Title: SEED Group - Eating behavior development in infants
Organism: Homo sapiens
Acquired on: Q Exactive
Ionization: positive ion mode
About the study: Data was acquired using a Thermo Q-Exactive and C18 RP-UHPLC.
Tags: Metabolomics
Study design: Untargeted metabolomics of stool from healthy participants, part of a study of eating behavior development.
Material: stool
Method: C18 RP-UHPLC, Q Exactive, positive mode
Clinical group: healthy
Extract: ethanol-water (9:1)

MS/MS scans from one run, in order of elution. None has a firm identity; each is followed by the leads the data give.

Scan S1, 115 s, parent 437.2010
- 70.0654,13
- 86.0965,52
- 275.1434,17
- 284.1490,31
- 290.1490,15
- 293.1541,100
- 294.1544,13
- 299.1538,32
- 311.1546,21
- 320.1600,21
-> Low-mass fragments fit 86.0965 C5H12N+, 70.0654 C4H8N+.

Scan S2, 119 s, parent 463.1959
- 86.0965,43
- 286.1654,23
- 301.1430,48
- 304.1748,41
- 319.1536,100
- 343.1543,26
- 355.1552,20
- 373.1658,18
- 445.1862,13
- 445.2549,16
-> Neutral losses: H2O to 445.1862, C6H10O5 to 301.1430. Low-mass fragments fit 86.0965 C5H12N+.

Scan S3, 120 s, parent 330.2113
- 84.0809,4 C5H10N+
- 86.0966,6 C5H12N+
- 87.0441,100 C4H7O2+
- 89.0597,12 C4H9O2+
- 120.0808,9 C8H10N+
- 131.0703,10 C6H11O3+
- 133.0860,6
- 175.0965,22 C8H15O4+
- 263.1489,5 C12H23O6+ (CH9NO2 lost)
-> Ion formula probably C13H32NO8+. This ion alone may not settle the call. (p = 0.85)

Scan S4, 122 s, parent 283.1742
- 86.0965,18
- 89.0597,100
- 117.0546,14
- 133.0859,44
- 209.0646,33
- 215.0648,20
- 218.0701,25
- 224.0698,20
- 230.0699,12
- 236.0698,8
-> Low-mass fragments fit 89.0597 C4H9O2+, 86.0965 C5H12N+.

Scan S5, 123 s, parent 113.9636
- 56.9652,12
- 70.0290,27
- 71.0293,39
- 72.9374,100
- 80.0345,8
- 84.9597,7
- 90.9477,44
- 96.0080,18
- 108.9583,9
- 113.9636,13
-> Probably not a sample metabolite as such: iron adduct ion, FeC2H4NO+. (p = 0.97)

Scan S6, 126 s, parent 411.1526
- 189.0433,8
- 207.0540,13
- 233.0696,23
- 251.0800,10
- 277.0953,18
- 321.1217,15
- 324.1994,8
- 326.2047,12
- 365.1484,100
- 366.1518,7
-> Neutral losses: CH2O2 to 365.1484.

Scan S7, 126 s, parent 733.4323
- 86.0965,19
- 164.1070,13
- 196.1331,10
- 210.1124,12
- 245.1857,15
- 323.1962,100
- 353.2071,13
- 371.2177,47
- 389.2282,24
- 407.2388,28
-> Low-mass fragments fit 164.1070 C10H14NO+, 86.0965 C5H12N+.

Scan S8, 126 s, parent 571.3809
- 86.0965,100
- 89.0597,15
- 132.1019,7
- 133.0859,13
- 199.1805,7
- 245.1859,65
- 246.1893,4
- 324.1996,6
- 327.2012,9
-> Low-mass fragments fit 132.1019 C6H14NO2+, 89.0597 C4H9O2+, 86.0965 C5H12N+.
